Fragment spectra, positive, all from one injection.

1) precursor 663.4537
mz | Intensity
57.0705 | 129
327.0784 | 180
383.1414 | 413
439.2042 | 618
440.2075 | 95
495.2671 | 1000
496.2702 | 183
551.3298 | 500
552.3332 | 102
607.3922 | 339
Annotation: Precursor loses C4H8 to 607.3922. Low-mass fragments fit 57.0705 C4H9+. Retention 13.9 min.

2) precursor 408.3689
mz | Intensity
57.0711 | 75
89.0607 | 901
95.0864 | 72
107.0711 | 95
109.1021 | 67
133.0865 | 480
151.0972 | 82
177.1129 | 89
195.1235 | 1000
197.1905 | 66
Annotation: Fragments: 151.0972 C6H15O4+, 107.0711 C4H11O3+, 95.0864 C7H11+, 57.0711 C4H9+. Ion formula C22H50NO5+; adduct and structure open. Class: Organooxygen compounds. Estimated probability 0.99. Retention 13.9 min.

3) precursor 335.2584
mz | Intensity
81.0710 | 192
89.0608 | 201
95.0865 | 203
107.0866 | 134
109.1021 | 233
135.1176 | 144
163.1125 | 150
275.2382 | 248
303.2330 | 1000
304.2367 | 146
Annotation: Fragment formulas: 109.1021 C8H13+, 95.0865 C7H11+, 81.0710 C6H9+. Ion formula C21H35O3+; adduct and structure open. Retention 13.8 min.

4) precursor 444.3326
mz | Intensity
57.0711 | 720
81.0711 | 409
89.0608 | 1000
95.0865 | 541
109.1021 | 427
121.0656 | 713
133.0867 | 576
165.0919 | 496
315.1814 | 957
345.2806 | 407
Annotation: Peaks explained: 121.0656 C8H9O+, 95.0865 C7H11+, 57.0711 C4H9+. [M+NH4]+ of C24H42O6; a weak lead is CC(C)(C)CC(C)(C)c1ccc(OCCOCCOCCOCCOCCO)cc1 or something close to it. Estimated probability 0.52. Retention 13.8 min.
Candidates for C24H42O6 [M+NH4]+, with the chance of each: CC(C)(C)CC(C)(C)c1ccc(OCCOCCOCCOCCOCCO)cc1: 0.40; other: 0.60

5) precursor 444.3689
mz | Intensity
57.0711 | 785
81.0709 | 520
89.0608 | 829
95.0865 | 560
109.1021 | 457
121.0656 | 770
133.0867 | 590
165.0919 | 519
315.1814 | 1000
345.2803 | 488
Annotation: Ion C25H50NO5+, likely [M+NH4]+ of C25H46O5; structure open. This scan alone may not settle the call. Estimated probability 0.73. Retention 13.8 min.

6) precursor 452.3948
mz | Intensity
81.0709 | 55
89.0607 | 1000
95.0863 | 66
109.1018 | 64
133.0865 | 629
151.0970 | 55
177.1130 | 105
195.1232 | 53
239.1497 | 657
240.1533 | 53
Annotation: Peaks explained: 109.1018 C8H13+, 95.0863 C7H11+. Likely CCCCCCCCCCCCCCOCCOCCOCCOCCOCCO or a close isomer (C24H50O6, [M+NH4]+). Class: Organooxygen compounds. Estimated probability 0.73. Retention 13.9 min.
Candidates for C24H50O6 [M+NH4]+, with the chance of each: CCCCCCCCCCCCCCOCCOCCOCCOCCOCCO: 0.73; other: 0.27

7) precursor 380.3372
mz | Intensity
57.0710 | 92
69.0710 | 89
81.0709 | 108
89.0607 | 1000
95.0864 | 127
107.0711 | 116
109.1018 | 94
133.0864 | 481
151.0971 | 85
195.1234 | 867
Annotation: Fragments: 109.1018 C8H13+, 107.0711 C4H11O3+, 95.0864 C7H11+, 81.0709 C6H9+. Likely 3,6,9,12-Tetraoxatetracosan-1-ol, CCCCCCCCCCCCOCCOCCOCCOCCO or a close isomer (C20H42O5, [M+NH4]+). Class: Organooxygen compounds. Estimated probability 0.80. Retention 13.9 min.
Candidates for C20H42O5 [M+NH4]+, with the chance of each: 3,6,9,12-Tetraoxatetracosan-1-ol, CCCCCCCCCCCCOCCOCCOCCOCCO: 0.47; 2-[2-[2-(2-dodecan-2-yloxyethoxy)ethoxy]ethoxy]ethanol, CCCCCCCCCCC(C)OCCOCCOCCOCCO: 0.09; 2-[2-[2-(2-dodecan-3-yloxyethoxy)ethoxy]ethoxy]ethanol, CCCCCCCCCC(CC)OCCOCCOCCOCCO: 0.06; other: 0.38

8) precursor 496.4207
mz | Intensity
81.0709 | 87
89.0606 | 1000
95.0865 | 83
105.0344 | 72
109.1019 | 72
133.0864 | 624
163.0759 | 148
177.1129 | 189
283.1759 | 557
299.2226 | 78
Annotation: Tentative composition C26H58NO7+. Estimated probability 0.67. Retention 13.9 min.
Candidates for C26H54O7 [M+NH4]+, with the chance of each: 3,6,9,12,15,18-Hexaoxadotriacontan-1-ol, CCCCCCCCCCCCCCOCCOCCOCCOCCOCCOCCO: 0.41; other: 0.59

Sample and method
Listed for the study as a whole: Synechococcus, environmental samples
Acquired on: Q Exactive
Material: marine DOM
Method: Pos mode, MS2
Dataset: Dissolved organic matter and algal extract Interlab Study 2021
Tags: Marine water, Phytoplankton
Accession: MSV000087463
